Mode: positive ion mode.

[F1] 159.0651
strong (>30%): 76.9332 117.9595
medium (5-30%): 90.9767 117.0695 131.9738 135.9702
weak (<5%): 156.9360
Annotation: Reads as inorganic or metal-containing ion. RT = 6.7 min

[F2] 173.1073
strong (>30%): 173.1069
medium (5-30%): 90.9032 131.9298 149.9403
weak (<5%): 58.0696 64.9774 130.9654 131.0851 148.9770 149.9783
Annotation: Reads as inorganic or metal-containing ion. A better scan would help confirm this. RT = 6.8 min

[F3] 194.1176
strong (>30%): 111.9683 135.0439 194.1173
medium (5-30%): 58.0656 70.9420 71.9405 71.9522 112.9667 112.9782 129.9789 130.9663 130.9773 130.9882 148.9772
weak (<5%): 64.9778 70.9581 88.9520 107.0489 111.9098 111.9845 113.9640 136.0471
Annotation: Ion C11H16NO2+, likely [M]+ of C11H16NO2; structure open. RT = 6.9 min

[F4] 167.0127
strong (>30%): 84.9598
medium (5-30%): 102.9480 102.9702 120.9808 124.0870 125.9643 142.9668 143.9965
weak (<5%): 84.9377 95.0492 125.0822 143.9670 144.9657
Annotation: Reads as inorganic or metal-containing ion. RT = 6.7 min

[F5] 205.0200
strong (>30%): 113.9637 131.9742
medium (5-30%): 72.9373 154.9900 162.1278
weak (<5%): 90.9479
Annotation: Reads as inorganic or metal-containing ion. RT = 6.9 min

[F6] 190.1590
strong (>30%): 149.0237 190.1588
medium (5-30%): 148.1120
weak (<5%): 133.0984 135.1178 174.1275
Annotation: Best ion formula, uncertain: C13H20N+. RT = 6.9 min

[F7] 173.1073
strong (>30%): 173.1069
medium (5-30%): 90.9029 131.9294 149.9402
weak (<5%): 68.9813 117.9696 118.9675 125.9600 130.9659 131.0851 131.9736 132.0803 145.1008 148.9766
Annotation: Reads as inorganic or metal-containing ion. A better scan would help confirm this. RT = 6.6 min

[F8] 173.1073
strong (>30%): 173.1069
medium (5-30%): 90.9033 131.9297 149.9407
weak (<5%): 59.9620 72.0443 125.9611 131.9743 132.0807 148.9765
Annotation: Reads as inorganic or metal-containing ion. RT = 7.0 min

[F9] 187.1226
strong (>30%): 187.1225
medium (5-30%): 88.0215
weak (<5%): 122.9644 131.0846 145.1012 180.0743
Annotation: Best ion formula, uncertain: C12H15N2+. A better scan would help confirm this. RT = 6.7 min

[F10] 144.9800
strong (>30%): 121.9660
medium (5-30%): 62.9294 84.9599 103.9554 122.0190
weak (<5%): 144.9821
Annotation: Reads as inorganic or metal-containing ion. RT = 6.5 min

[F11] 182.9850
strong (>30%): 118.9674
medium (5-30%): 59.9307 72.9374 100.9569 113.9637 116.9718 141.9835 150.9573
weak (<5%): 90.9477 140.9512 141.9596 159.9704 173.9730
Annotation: Reads as inorganic or metal-containing ion. RT = 6.8 min

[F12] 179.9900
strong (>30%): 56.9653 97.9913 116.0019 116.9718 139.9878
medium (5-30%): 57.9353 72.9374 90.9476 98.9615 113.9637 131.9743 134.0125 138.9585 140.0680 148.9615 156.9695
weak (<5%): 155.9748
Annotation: Reads as inorganic or metal-containing ion. RT = 6.8 min

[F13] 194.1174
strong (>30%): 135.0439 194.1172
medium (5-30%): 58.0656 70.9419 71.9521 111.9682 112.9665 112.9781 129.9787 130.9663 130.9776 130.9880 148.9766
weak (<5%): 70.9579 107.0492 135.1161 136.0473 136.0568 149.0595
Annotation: Ion C11H16NO2+, likely [M]+ of C11H16NO2; structure open. RT = 6.6 min

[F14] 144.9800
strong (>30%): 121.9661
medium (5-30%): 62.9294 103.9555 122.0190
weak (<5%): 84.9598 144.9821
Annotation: Reads as inorganic or metal-containing ion. RT = 6.9 min

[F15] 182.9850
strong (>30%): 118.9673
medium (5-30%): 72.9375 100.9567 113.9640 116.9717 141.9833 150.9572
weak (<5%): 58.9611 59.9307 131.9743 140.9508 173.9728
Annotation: Reads as inorganic or metal-containing ion. RT = 6.4 min

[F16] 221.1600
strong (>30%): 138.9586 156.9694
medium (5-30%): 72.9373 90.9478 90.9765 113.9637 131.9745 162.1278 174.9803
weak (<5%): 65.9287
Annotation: Reads as inorganic or metal-containing ion. RT = 6.6 min

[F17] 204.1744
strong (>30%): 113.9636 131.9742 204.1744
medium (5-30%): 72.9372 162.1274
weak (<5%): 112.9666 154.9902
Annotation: Best ion formula, uncertain: C14H22N+. This ion alone may not settle the call. Some main peaks are unassigned, so the spectrum may be mixed. RT = 6.5 min

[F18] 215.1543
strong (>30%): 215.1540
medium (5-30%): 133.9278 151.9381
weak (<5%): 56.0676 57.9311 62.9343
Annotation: Reads as inorganic or metal-containing ion. A better scan would help confirm this. RT = 6.8 min

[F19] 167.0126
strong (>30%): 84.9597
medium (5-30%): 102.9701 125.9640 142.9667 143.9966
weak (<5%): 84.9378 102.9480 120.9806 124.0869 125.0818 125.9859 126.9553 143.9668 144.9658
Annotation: Reads as inorganic or metal-containing ion. RT = 6.5 min

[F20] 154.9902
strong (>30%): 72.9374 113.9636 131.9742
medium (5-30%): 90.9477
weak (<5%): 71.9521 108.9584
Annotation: Reads as inorganic or metal-containing ion. RT = 6.9 min

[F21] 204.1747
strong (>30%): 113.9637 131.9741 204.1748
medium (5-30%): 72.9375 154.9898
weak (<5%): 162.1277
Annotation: Composition C14H22N+; not identified further. This ion alone may not settle the call. Some main peaks are unassigned, so the spectrum may be mixed. RT = 6.9 min

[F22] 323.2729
strong (>30%): 323.2733 [precursor]
medium (5-30%): 133.1009 [C10H13+] 135.1166 [C10H15+] 187.1476 [C14H19+] 213.1639 [C16H21+]
weak (<5%): 81.0699 [C6H9+] 95.0855 [C7H11+] 98.9473 105.0701 [C8H9+] 107.0858 [C8H11+] 131.0854 [C10H11+] 145.1001 159.1173 [C12H15+] 161.1323 [C12H17+] 173.1335 185.1320 [C14H17+] 187.0823 199.1483 [C15H19+] 298.9643
Annotation: Best ion formula, uncertain: C24H35+. RT = 6.6 min

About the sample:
Source: Rattus
Acquired on: Q Exactive
Preparation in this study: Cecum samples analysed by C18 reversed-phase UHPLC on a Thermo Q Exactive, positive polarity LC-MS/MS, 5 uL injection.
Material: cecum
Method: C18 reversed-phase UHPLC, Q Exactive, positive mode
Title: SEED - Rat Cecum
Tags: SEED, CMI, rat, cecum
